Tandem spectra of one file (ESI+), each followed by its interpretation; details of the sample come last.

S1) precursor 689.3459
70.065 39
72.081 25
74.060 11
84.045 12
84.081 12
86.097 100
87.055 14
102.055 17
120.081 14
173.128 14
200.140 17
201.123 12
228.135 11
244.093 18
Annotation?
By mass alone: 102.055 C4H8NO2+, 87.055 C3H7N2O+, 86.097 C5H12N+, 84.081 C5H10N+, 84.045 C4H6NO+, 74.060 C3H8NO+, 72.081 C4H10N+, 70.065 C4H8N+. Retention 2.3 min.

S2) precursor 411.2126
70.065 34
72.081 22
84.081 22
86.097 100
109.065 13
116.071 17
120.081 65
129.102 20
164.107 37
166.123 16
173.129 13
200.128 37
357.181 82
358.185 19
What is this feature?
Likely formula C20H30N2O7 ([M+H]+, ion C20H31N2O7+). A better scan would help confirm this. (p = 0.74). Retention 2.3 min.
Annotated peaks: 70.065 = C4H8N+ | 72.081 = C4H10N+ | 84.081 = C5H10N+ | 86.097 = C5H12N+ | 109.065 = C7H9O+ | 116.071 = C5H10NO2+ | 129.102 = C6H13N2O+ | 164.107 = C10H14NO+ | 166.123 = C10H16NO+ | 173.129 = C8H17N2O2+ | 200.128 = C10H18NO3+ | 357.181 = C20H25N2O4+ (3 H2O lost)

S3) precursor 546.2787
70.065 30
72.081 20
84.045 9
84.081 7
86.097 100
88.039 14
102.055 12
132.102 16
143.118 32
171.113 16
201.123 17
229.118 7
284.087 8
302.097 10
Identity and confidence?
Likely formula C23H39N5O10 ([M+H]+, ion C23H40N5O10+). (p = 0.78). Retention 2.3 min.
Annotated peaks: 70.065 = C4H8N+ | 72.081 = C4H10N+ | 84.045 = C4H6NO+ | 84.081 = C5H10N+ | 86.097 = C5H12N+ | 88.039 = C3H6NO2+ | 102.055 = C4H8NO2+ | 132.102 = C6H14NO2+ | 143.118 = C7H15N2O+ | 171.113 = C8H15N2O2+ | 201.123 = C9H17N2O3+ | 229.118 = C10H17N2O4+ | 284.087 = C11H14N3O6+ | 302.097 = C11H16N3O7+

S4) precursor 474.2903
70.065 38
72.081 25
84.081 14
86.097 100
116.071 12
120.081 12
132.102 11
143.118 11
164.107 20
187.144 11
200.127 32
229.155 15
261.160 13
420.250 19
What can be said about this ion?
Ion formula probably C21H40N5O7+. A better scan would help confirm this. (p = 0.70). Retention 2.4 min.
Annotated peaks: 70.065 = C4H8N+ | 72.081 = C4H10N+ | 84.081 = C5H10N+ | 86.097 = C5H12N+ | 116.071 = C5H10NO2+ | 132.102 = C6H14NO2+ | 143.118 = C7H15N2O+ | 164.107 = C10H14NO+ | 187.144 = C9H19N2O2+ | 200.127 = C10H18NO3+ | 229.155 = C11H21N2O3+

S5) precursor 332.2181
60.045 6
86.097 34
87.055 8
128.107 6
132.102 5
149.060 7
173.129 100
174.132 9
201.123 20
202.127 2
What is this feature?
[M+H]+ of C15H29N3O5; a weak lead is Ser-Ile-Leu, CCC(C)C(NC(=O)C(N)CO)C(=O)NC(CC(C)C)C(=O)O or something close to it. Likely class: Carboxylic acids and derivatives. (p = 0.51). Retention 2.2 min.
Annotated peaks: 60.045 = C2H6NO+ | 86.097 = C5H12N+ | 87.055 = C3H7N2O+ | 128.107 = C7H14NO+ | 132.102 = C6H14NO2+ | 149.060 = C9H9O2+ (C6H21N3O3 lost) | 173.129 = C8H17N2O2+ (C7H13NO3 lost) | 201.123 = C9H17N2O3+ (C6H13NO2 lost)
Ranked candidates for C15H29N3O5 [M+H]+: Ser-Ile-Ile, CCC(C)C(NC(=O)C(NC(=O)C(N)CO)C(C)CC)C(=O)O 0.16 | Ser-Ile-Leu, CCC(C)C(NC(=O)C(N)CO)C(=O)NC(CC(C)C)C(=O)O 0.10 | Ser-Leu-Leu, CC(C)CC(NC(=O)C(CC(C)C)NC(=O)C(N)CO)C(=O)O 0.04 | Ser-Leu-Ile, CCC(C)C(NC(=O)C(CC(C)C)NC(=O)C(N)CO)C(=O)O 0.04 | something else 0.66

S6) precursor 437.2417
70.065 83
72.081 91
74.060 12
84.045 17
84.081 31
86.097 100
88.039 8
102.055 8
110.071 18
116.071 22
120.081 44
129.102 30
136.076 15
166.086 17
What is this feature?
By mass alone: 136.076 C8H10NO+, 129.102 C6H13N2O+, 116.071 C5H10NO2+, 110.071 C5H8N3+, 102.055 C4H8NO2+, 88.039 C3H6NO2+, 86.097 C5H12N+, 84.081 C5H10N+, 84.045 C4H6NO+, 74.060 C3H8NO+, 72.081 C4H10N+, 70.065 C4H8N+. Retention 2.2 min.

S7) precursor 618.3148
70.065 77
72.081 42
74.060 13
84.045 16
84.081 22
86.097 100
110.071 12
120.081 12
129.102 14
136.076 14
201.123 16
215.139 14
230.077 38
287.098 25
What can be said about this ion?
By mass alone: 136.076 C8H10NO+, 129.102 C6H13N2O+, 110.071 C5H8N3+, 86.097 C5H12N+, 84.081 C5H10N+, 84.045 C4H6NO+, 74.060 C3H8NO+, 72.081 C4H10N+, 70.065 C4H8N+. Retention 2.2 min.

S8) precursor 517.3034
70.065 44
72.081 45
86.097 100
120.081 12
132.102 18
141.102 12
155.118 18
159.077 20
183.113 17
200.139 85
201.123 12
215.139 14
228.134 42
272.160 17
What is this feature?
By mass alone: 159.077 C6H11N2O3+, 155.118 C8H15N2O+, 141.102 C7H13N2O+, 132.102 C6H14NO2+, 86.097 C5H12N+, 72.081 C4H10N+, 70.065 C4H8N+. Candidate ion formulas, none certain: C27H41N4O6+ 0.11. Retention 2.2 min.

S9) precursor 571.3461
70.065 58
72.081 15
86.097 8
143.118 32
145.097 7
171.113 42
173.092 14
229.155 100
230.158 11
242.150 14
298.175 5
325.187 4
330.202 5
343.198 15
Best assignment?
Likely formula C26H46N6O8 ([M+H]+, ion C26H47N6O8+). (p = 0.77). Retention 2.2 min.
Annotated peaks: 70.065 = C4H8N+ | 72.081 = C4H10N+ | 86.097 = C5H12N+ | 143.118 = C7H15N2O+ | 145.097 = C6H13N2O2+ | 171.113 = C8H15N2O2+ | 173.092 = C7H13N2O3+ | 229.155 = C11H21N2O3+ | 242.150 = C11H20N3O3+ | 298.175 = C14H24N3O4+ | 330.202 = C15H28N3O5+ | 343.198 = C15H27N4O5+

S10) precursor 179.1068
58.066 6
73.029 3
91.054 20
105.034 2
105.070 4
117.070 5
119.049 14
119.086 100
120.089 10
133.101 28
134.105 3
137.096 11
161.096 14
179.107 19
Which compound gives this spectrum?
Likely formula C11H14O2 ([M+H]+, ion C11H15O2+). (p = 0.77). Retention 2.3 min.
Annotated peaks: 91.054 = C7H7+ (C4H8O2 lost) | 105.070 = C8H9+ (C3H6O2 lost) | 117.070 = C9H9+ (C2H6O2 lost) | 119.049 = C8H7O+ (C3H8O lost) | 119.086 = C9H11+ (C2H4O2 lost) | 133.101 = C10H13+ (CH2O2 lost) | 137.096 = C9H13O+ (C2H2O lost) | 161.096 = C11H13O+ (H2O lost) | 179.107 = precursor

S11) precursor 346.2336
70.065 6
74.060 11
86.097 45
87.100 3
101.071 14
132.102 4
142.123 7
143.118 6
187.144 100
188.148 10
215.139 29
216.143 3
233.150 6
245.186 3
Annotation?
[M+H]+ of C16H31N3O5; a weak lead is Thr-Leu-Ile, CCC(C)C(NC(=O)C(CC(C)C)NC(=O)C(N)C(C)O)C(=O)O or something close to it. Likely class: Polypeptides. (p = 0.52). Retention 2.3 min.
Annotated peaks: 70.065 = C4H8N+ | 74.060 = C3H8NO+ | 86.097 = C5H12N+ | 101.071 = C4H9N2O+ | 132.102 = C6H14NO2+ | 142.123 = C8H16NO+ | 143.118 = C7H15N2O+ | 187.144 = C9H19N2O2+ (C7H13NO3 lost) | 215.139 = C10H19N2O3+ (C6H13NO2 lost) | 233.150 = C10H21N2O4+ (C6H11NO lost)
Ranked candidates for C16H31N3O5 [M+H]+: Thr-Ile-Ile, CCC(C)C(NC(=O)C(NC(=O)C(N)C(C)O)C(C)CC)C(=O)O 0.13 | Thr-Ile-Leu, CCC(C)C(NC(=O)C(N)C(C)O)C(=O)NC(CC(C)C)C(=O)O 0.07 | Thr-Leu-Ile, CCC(C)C(NC(=O)C(CC(C)C)NC(=O)C(N)C(C)O)C(=O)O 0.05 | something else 0.75

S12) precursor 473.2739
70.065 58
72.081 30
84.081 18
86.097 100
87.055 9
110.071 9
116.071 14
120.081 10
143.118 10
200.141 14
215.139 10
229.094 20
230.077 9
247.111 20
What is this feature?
Likely formula C20H36N6O7 ([M+H]+, ion C20H37N6O7+). (p = 0.83). Retention 2.2 min.
Annotated peaks: 70.065 = C4H8N+ | 72.081 = C4H10N+ | 84.081 = C5H10N+ | 86.097 = C5H12N+ | 87.055 = C3H7N2O+ | 110.071 = C5H8N3+ | 116.071 = C5H10NO2+ | 143.118 = C7H15N2O+ | 215.139 = C10H19N2O3+ | 229.094 = C8H13N4O4+ | 230.077 = C8H12N3O5+

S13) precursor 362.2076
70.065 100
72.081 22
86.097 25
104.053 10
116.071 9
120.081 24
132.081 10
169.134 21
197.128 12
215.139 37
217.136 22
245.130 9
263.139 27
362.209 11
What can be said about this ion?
Likely formula C19H27N3O4 ([M+H]+, ion C19H28N3O4+). (p = 0.80). Retention 2.3 min.
Annotated peaks: 70.065 = C4H8N+ | 72.081 = C4H10N+ | 86.097 = C5H12N+ | 116.071 = C5H10NO2+ | 132.081 = C9H10N+ | 169.134 = C9H17N2O+ (C10H11NO3 lost) | 197.128 = C10H17N2O2+ (C9H11NO2 lost) | 215.139 = C10H19N2O3+ (C9H9NO lost) | 263.139 = C14H19N2O3+ (C5H9NO lost) | 362.209 = precursor
Ranked candidates for C19H27N3O4 [M+H]+: Pro-Phe-Val, CC(C)C(NC(=O)C(Cc1ccccc1)NC(=O)C1CCCN1)C(=O)O 0.09 | Phe-Pro-Val, CC(C)C(NC(=O)C1CCCN1C(=O)C(N)Cc1ccccc1)C(=O)O 0.03 | something else 0.88

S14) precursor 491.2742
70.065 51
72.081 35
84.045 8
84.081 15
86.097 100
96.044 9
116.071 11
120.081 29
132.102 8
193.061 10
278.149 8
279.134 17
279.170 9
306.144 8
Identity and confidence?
By mass alone: 116.071 C5H10NO2+, 96.044 C5H6NO+, 86.097 C5H12N+, 84.081 C5H10N+, 84.045 C4H6NO+, 72.081 C4H10N+, 70.065 C4H8N+. Retention 2.3 min.

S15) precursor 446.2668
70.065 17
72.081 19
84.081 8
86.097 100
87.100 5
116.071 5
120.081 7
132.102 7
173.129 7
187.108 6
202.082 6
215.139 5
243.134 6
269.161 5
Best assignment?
By mass alone: 173.129 C8H17N2O2+, 132.102 C6H14NO2+, 86.097 C5H12N+, 84.081 C5H10N+, 72.081 C4H10N+, 70.065 C4H8N+. Retention 2.2 min.

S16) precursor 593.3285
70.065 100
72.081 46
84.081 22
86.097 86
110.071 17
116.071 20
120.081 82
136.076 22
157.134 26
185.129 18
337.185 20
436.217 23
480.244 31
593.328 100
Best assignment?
Ion formula probably C26H46N6NaO8+. Another ion of the same compound would help confirm this. (p = 0.70). Retention 2.2 min.
Annotated peaks: 70.065 = C4H8N+ | 72.081 = C4H10N+ | 84.081 = C5H10N+ | 86.097 = C5H12N+ | 110.071 = C5H8N3+ | 116.071 = C5H10NO2+ | 136.076 = C8H10NO+ | 157.134 = C8H17N2O+ | 185.129 = C9H17N2O2+ | 436.217 = C18H31N5NaO6+ (C8H15NO2 lost) | 593.328 = precursor

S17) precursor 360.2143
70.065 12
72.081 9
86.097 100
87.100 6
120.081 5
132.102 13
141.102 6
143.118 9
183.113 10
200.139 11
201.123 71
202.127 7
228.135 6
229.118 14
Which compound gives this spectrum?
[M+H]+ of C16H29N3O6; a weak lead is Leu-Asp-Ile, CCC(C)C(NC(=O)C(CC(=O)O)NC(=O)C(N)CC(C)C)C(=O)O or something close to it. (p = 0.51). Retention 2.3 min.
Annotated peaks: 70.065 = C4H8N+ | 72.081 = C4H10N+ | 86.097 = C5H12N+ | 132.102 = C6H14NO2+ | 141.102 = C7H13N2O+ | 143.118 = C7H15N2O+ | 183.113 = C9H15N2O2+ (C7H15NO4 lost) | 200.139 = C9H18N3O2+ (C7H12O4 lost) | 201.123 = C9H17N2O3+ (C7H13NO3 lost) | 228.135 = C10H18N3O3+ (C6H12O3 lost) | 229.118 = C10H17N2O4+ (C6H13NO2 lost)
Ranked candidates for C16H29N3O6 [M+H]+: Ile-Asp-Ile, CCC(C)C(N)C(=O)NC(CC(=O)O)C(=O)NC(C(=O)O)C(C)CC 0.13 | Leu-Asp-Ile, CCC(C)C(NC(=O)C(CC(=O)O)NC(=O)C(N)CC(C)C)C(=O)O 0.08 | Ile-Asp-Leu, CCC(C)C(N)C(=O)NC(CC(=O)O)C(=O)NC(CC(C)C)C(=O)O 0.06 | Leu-Asp-Leu, CC(C)CC(N)C(=O)NC(CC(=O)O)C(=O)NC(CC(C)C)C(=O)O 0.06 | something else 0.67

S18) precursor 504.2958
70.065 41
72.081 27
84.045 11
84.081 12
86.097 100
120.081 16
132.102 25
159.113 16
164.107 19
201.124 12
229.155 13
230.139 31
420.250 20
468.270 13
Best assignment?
By mass alone: 164.107 C10H14NO+, 159.113 C7H15N2O2+, 132.102 C6H14NO2+, 86.097 C5H12N+, 84.081 C5H10N+, 84.045 C4H6NO+, 72.081 C4H10N+, 70.065 C4H8N+. Retention 2.3 min.

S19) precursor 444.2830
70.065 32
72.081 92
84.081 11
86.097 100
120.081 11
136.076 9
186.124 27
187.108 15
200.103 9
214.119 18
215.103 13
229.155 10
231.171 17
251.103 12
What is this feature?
Likely formula C20H37N5O6 ([M+H]+, ion C20H38N5O6+). (p = 0.77). Retention 2.3 min.
Annotated peaks: 70.065 = C4H8N+ | 72.081 = C4H10N+ | 84.081 = C5H10N+ | 86.097 = C5H12N+ | 136.076 = C8H10NO+ | 186.124 = C8H16N3O2+ | 187.108 = C8H15N2O3+ | 200.103 = C8H14N3O3+ | 214.119 = C9H16N3O3+ | 215.103 = C9H15N2O4+ | 229.155 = C11H21N2O3+ | 231.171 = C11H23N2O3+

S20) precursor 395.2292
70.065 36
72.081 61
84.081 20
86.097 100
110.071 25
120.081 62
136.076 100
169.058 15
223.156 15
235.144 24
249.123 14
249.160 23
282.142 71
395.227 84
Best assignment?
Ion formula probably C17H32N4NaO5+. (p = 0.52). Retention 2.3 min.
Annotated peaks: 70.065 = C4H8N+ | 72.081 = C4H10N+ | 84.081 = C5H10N+ | 86.097 = C5H12N+ | 110.071 = C5H8N3+ | 136.076 = C8H10NO+ | 169.058 = C5H10N2NaO3+ | 223.156 = C11H19N4O+ (C6H13NaO4 lost) | 235.144 = C13H19N2O2+ (C4H13N2NaO3 lost) | 249.160 = C14H21N2O2+ (C3H11N2NaO3 lost) | 282.142 = C11H21N3NaO4+ (C6H11NO lost) | 395.227 = precursor

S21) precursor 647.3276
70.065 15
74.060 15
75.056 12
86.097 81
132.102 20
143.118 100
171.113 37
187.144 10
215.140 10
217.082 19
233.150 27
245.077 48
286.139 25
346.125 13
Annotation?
Likely formula C27H46N6O12 ([M+H]+, ion C27H47N6O12+). (p = 0.86). Retention 2.2 min.
Annotated peaks: 70.065 = C4H8N+ | 74.060 = C3H8NO+ | 75.056 = C2H7N2O+ | 86.097 = C5H12N+ | 132.102 = C6H14NO2+ | 143.118 = C7H15N2O+ | 171.113 = C8H15N2O2+ | 187.144 = C9H19N2O2+ | 215.140 = C10H19N2O3+ | 217.082 = C8H13N2O5+ | 233.150 = C10H21N2O4+ | 245.077 = C9H13N2O6+ | 286.139 = C12H20N3O5+

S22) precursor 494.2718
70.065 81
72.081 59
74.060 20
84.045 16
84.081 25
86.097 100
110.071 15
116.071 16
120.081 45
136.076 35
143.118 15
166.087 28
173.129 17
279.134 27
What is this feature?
By mass alone: 173.129 C8H17N2O2+, 143.118 C7H15N2O+, 136.076 C8H10NO+, 116.071 C5H10NO2+, 110.071 C5H8N3+, 86.097 C5H12N+, 84.081 C5H10N+, 84.045 C4H6NO+, 74.060 C3H8NO+, 72.081 C4H10N+, 70.065 C4H8N+. Retention 2.2 min.

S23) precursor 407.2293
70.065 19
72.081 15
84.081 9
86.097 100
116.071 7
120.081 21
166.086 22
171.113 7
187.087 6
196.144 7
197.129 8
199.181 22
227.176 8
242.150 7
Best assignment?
[M+H]+ of C20H30N4O5; a weak lead is Gln-Ile-Phe, CCC(C)C(NC(=O)C(N)CCC(N)=O)C(=O)NC(Cc1ccccc1)C(=O)O or something close to it. Likely class: Polypeptides. (p = 0.52). Retention 2.4 min.
Annotated peaks: 70.065 = C4H8N+ | 72.081 = C4H10N+ | 84.081 = C5H10N+ | 86.097 = C5H12N+ | 116.071 = C5H10NO2+ | 166.086 = C9H12NO2+ | 171.113 = C8H15N2O2+ | 187.087 = C11H11N2O+ | 196.144 = C10H18N3O+ | 197.129 = C10H17N2O2+ | 199.181 = C11H23N2O+ | 227.176 = C12H23N2O2+ (C8H8N2O3 lost) | 242.150 = C11H20N3O3+ (C9H11NO2 lost)
Ranked candidates for C20H30N4O5 [M+H]+: Gln-Ile-Phe, CCC(C)C(NC(=O)C(N)CCC(N)=O)C(=O)NC(Cc1ccccc1)C(=O)O 0.26 | Gln-Leu-Phe, CC(C)CC(NC(=O)C(N)CCC(N)=O)C(=O)NC(Cc1ccccc1)C(=O)O 0.08 | something else 0.66

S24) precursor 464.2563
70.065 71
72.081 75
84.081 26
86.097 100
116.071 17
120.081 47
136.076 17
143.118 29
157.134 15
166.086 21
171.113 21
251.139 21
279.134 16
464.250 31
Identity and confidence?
By mass alone: 171.113 C8H15N2O2+, 157.134 C8H17N2O+, 143.118 C7H15N2O+, 136.076 C8H10NO+, 116.071 C5H10NO2+, 86.097 C5H12N+, 84.081 C5H10N+, 72.081 C4H10N+, 70.065 C4H8N+. Retention 2.2 min.

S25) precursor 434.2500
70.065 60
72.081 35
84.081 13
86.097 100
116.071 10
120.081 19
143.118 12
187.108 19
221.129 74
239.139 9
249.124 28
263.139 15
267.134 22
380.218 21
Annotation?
Precursor loses 3 H2O to 380.218. By mass alone: 143.118 C7H15N2O+, 116.071 C5H10NO2+, 86.097 C5H12N+, 84.081 C5H10N+, 72.081 C4H10N+, 70.065 C4H8N+. Retention 2.3 min.

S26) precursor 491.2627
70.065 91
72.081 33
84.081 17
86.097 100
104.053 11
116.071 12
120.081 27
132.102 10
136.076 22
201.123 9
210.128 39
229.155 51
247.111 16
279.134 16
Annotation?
By mass alone: 136.076 C8H10NO+, 132.102 C6H14NO2+, 116.071 C5H10NO2+, 86.097 C5H12N+, 84.081 C5H10N+, 72.081 C4H10N+, 70.065 C4H8N+. Retention 2.4 min.

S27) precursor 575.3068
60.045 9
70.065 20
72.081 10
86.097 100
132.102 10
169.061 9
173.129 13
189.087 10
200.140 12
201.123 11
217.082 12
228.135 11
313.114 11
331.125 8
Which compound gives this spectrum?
By mass alone: 173.129 C8H17N2O2+, 169.061 C7H9N2O3+, 132.102 C6H14NO2+, 86.097 C5H12N+, 72.081 C4H10N+, 70.065 C4H8N+, 60.045 C2H6NO+. Retention 2.3 min.

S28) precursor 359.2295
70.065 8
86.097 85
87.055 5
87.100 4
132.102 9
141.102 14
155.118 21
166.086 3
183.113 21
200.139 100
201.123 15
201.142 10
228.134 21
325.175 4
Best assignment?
[M+H]+ of C16H30N4O5; a weak lead is Asn-Leu-Ile, CCC(C)C(NC(=O)C(CC(C)C)NC(=O)C(N)CC(N)=O)C(=O)O or something close to it. Likely class: Polypeptides. (p = 0.52). Retention 2.2 min.
Annotated peaks: 70.065 = C4H8N+ | 86.097 = C5H12N+ | 87.055 = C3H7N2O+ | 132.102 = C6H14NO2+ | 141.102 = C7H13N2O+ | 155.118 = C8H15N2O+ | 183.113 = C9H15N2O2+ (C7H16N2O3 lost) | 200.139 = C9H18N3O2+ (C7H13NO3 lost) | 201.123 = C9H17N2O3+ (C7H14N2O2 lost) | 228.134 = C10H18N3O3+ (C6H13NO2 lost)

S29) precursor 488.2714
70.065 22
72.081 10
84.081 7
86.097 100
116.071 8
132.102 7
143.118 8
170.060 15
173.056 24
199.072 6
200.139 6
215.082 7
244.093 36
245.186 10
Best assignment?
Ion formula probably C21H38N5O8+. (p = 0.61). Retention 2.3 min.
Annotated peaks: 70.065 = C4H8N+ | 72.081 = C4H10N+ | 84.081 = C5H10N+ | 86.097 = C5H12N+ | 116.071 = C5H10NO2+ | 132.102 = C6H14NO2+ | 143.118 = C7H15N2O+ | 170.060 = C11H8NO+ | 173.056 = C6H9N2O4+ | 199.072 = C8H11N2O4+ | 200.139 = C9H18N3O2+ | 215.082 = C12H11N2O2+ | 244.093 = C9H14N3O5+ | 245.186 = C12H25N2O3+

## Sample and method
Sample origin: Mus musculus
MS platform: QExactive
This injection: material: feces; time: 1 week; strain: DBA/2J
Project: Mouse Paroxetine administration
Accession: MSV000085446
